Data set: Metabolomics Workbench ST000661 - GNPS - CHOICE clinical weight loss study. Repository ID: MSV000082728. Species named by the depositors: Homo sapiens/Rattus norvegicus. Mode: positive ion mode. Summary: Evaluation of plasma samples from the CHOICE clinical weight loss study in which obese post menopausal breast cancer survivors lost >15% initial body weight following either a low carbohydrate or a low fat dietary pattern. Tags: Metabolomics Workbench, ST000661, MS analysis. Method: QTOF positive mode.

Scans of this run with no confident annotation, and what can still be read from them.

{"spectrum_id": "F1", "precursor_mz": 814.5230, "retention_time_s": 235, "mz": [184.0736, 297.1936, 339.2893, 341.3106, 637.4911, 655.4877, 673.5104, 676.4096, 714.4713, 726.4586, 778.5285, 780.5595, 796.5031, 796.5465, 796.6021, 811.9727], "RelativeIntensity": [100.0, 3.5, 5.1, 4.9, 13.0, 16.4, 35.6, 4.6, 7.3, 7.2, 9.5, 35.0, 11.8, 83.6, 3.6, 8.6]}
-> Best ion formula, uncertain: C43H77NO11P+.

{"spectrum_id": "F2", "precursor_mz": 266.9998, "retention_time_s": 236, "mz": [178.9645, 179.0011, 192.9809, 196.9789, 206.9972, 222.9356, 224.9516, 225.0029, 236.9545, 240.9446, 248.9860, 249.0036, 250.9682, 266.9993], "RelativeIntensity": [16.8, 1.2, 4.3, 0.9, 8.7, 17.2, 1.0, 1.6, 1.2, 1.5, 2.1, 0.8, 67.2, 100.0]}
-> Reads as inorganic or metal-containing ion. Confidence 0.80.

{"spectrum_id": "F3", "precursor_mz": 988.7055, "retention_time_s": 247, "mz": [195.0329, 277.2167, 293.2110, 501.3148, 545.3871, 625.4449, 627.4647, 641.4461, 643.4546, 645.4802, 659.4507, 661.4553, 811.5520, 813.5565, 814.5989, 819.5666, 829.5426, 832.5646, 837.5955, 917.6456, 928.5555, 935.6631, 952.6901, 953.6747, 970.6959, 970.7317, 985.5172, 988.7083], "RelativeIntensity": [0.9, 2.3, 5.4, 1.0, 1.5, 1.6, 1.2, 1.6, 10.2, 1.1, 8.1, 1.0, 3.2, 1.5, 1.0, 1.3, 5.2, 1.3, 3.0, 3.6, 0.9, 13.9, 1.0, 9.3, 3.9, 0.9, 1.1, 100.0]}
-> Neutral losses: H2O to 970.6959, H2O + NH3 to 953.6747.

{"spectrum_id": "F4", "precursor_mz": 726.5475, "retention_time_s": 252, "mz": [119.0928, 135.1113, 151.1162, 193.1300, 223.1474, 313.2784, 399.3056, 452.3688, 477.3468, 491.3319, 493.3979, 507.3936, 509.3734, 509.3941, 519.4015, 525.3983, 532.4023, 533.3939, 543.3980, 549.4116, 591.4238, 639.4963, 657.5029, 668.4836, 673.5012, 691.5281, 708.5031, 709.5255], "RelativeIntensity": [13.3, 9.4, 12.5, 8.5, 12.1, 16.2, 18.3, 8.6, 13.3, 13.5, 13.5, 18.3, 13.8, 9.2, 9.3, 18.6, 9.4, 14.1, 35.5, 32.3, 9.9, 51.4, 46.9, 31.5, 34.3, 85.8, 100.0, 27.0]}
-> Neutral losses: NH3 to 709.5255.

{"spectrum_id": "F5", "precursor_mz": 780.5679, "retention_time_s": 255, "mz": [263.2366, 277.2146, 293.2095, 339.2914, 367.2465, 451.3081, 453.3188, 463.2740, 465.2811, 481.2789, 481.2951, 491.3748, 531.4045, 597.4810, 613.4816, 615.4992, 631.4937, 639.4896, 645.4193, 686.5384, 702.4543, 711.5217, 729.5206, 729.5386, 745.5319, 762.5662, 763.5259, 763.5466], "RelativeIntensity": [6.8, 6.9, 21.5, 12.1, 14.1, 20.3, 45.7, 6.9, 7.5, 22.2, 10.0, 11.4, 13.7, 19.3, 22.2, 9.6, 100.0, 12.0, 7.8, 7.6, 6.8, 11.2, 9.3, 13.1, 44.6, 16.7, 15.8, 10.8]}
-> Neutral losses: NH3 to 763.5466, H2O + NH3 to 745.5319.

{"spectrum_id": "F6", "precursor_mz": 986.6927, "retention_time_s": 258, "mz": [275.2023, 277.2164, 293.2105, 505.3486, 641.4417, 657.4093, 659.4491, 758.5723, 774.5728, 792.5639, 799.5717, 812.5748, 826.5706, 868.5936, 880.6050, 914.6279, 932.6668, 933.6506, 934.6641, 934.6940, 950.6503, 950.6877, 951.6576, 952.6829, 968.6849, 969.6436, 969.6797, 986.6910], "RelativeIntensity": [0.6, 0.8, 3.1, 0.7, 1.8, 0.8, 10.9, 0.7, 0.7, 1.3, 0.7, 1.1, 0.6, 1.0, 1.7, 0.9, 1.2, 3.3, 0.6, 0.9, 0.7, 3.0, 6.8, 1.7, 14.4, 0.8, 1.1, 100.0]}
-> Neutral losses: H2O to 968.6849, H2O + NH3 to 951.6576.

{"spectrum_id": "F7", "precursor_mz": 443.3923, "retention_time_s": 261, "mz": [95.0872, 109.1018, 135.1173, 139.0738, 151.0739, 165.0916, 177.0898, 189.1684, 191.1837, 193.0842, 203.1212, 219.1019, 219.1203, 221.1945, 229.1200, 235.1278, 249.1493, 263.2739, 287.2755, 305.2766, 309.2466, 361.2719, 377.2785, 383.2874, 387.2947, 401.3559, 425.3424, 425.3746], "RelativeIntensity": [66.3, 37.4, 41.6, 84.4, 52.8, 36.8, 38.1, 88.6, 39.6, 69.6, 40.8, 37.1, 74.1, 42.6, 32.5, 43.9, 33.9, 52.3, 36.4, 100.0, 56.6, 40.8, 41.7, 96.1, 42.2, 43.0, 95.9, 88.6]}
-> Fragments with one fitting formula: 135.1173 C10H15+, 109.1018 C8H13+.

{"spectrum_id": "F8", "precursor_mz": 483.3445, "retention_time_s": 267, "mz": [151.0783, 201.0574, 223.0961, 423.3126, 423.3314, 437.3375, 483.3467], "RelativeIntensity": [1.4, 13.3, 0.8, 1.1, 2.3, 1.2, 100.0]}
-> Ion formula C29H48NaO4+; adduct and structure open. Another ion of the same compound would help confirm this.

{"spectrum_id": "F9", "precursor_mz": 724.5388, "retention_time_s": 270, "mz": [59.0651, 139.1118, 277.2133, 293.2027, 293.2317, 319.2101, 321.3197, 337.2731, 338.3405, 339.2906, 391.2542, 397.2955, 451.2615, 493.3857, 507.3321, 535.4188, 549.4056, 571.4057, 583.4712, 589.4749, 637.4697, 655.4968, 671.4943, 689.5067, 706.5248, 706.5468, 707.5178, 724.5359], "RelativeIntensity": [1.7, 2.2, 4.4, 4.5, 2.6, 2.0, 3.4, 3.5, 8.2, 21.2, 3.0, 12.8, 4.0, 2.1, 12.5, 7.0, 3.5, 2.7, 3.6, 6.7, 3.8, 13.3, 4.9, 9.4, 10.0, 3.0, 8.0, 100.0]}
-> Neutral losses: H2O + NH3 to 689.5067.

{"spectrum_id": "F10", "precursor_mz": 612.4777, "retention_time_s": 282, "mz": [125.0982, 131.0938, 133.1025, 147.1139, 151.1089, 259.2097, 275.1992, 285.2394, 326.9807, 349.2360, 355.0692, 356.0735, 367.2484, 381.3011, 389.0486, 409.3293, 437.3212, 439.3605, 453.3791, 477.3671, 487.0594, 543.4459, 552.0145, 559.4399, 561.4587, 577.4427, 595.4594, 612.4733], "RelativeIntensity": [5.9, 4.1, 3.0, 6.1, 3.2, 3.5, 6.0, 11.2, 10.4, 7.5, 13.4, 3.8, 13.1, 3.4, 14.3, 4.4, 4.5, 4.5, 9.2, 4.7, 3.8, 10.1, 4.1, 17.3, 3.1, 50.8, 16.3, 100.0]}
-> Neutral losses: H2O + NH3 to 577.4427.

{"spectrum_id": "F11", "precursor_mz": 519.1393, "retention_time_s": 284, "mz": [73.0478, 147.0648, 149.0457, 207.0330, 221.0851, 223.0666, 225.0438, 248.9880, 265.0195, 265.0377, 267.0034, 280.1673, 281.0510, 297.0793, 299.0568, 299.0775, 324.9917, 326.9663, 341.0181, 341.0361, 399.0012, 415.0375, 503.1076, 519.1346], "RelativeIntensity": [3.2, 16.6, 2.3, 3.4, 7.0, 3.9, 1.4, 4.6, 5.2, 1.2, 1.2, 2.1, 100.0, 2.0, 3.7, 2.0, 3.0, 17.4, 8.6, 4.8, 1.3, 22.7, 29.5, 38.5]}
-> Reads as siloxane background ion. Confidence 0.95.

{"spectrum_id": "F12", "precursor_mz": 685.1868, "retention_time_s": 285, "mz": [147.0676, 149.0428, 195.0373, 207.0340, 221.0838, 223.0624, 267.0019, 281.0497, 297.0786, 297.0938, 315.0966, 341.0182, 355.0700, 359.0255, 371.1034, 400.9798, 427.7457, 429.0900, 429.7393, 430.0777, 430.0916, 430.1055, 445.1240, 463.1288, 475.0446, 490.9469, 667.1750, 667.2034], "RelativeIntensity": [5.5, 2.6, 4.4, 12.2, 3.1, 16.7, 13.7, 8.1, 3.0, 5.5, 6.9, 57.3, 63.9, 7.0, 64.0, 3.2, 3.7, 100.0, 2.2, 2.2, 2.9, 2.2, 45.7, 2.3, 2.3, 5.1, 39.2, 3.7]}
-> Reads as siloxane background ion. Confidence 0.95.

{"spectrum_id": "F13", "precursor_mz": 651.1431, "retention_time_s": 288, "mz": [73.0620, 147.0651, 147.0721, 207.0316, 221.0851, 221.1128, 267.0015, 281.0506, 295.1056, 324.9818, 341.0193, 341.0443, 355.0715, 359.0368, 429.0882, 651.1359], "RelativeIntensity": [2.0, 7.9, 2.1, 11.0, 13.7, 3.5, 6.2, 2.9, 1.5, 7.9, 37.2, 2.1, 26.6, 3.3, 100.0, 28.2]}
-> Reads as siloxane background ion. Confidence 0.95.

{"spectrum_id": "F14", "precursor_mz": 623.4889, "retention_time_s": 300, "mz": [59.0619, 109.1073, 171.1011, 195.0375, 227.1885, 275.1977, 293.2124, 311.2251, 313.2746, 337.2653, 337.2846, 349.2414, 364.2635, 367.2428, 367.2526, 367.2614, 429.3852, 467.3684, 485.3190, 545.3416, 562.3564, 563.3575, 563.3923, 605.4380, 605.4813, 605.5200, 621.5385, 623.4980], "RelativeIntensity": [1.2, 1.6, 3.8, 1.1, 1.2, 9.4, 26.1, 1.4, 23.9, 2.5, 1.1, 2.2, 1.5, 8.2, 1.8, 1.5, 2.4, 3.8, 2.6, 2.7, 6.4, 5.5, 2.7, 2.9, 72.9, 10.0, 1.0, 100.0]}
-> Neutral losses: H2O to 605.4813. Candidate ion formulas, none certain: C38H63N4O3+, score 0.14.

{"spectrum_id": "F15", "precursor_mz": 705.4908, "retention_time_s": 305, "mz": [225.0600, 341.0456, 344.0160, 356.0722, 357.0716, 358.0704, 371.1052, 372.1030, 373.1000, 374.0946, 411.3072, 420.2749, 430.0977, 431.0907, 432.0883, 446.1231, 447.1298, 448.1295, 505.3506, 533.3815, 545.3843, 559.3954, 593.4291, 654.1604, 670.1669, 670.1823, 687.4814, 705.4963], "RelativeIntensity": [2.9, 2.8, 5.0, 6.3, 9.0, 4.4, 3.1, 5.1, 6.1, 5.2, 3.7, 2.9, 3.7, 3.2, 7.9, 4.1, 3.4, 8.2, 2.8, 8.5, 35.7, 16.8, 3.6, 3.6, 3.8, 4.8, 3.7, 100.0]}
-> Neutral losses: H2O to 687.4814. Candidate ion formulas, none certain: C36H69N2O11+, score 0.08.

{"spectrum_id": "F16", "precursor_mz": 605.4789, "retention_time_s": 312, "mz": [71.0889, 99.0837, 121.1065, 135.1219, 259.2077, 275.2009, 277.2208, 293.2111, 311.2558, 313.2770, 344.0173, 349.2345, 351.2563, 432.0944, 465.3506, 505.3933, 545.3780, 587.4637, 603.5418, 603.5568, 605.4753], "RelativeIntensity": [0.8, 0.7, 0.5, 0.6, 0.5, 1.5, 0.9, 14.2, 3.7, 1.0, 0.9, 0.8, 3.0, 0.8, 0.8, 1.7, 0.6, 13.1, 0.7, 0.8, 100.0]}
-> Best ion formula, uncertain: C37H65O6+. This scan alone may not settle the call.

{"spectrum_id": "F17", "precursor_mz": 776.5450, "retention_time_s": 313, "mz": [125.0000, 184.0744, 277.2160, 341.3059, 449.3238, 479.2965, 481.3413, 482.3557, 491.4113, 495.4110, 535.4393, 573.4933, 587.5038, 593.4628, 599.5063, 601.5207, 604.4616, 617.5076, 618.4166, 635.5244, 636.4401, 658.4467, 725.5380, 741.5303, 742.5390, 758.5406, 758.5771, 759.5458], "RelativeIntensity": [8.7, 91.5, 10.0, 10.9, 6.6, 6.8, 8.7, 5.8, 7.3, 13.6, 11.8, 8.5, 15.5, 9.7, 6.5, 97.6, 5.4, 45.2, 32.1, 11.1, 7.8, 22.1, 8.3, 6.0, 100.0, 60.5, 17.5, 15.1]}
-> Best ion formula, uncertain: C41H79NO10P+. Confidence 0.59.

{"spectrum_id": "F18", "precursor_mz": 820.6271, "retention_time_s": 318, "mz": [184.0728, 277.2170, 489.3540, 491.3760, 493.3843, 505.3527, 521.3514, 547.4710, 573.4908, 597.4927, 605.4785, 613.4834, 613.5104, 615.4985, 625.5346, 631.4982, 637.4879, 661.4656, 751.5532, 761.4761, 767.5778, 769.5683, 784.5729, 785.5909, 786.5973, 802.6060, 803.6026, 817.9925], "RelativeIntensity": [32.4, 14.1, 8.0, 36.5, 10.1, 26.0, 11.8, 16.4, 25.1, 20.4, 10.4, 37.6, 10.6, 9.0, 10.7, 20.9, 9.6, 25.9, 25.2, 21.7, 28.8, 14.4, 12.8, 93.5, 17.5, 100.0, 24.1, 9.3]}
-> Neutral losses: NH3 to 803.6026, H2O + NH3 to 785.5909.

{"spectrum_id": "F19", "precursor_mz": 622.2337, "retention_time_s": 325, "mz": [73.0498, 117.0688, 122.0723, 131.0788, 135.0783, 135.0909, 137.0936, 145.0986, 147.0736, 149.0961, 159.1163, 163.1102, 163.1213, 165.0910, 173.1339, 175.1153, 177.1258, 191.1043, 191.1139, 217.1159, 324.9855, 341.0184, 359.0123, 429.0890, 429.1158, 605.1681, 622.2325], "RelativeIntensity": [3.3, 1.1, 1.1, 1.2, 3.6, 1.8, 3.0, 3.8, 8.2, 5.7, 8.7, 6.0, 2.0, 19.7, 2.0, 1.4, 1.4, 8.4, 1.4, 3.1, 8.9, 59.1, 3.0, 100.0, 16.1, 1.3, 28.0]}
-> Reads as siloxane background ion. Confidence 0.95.
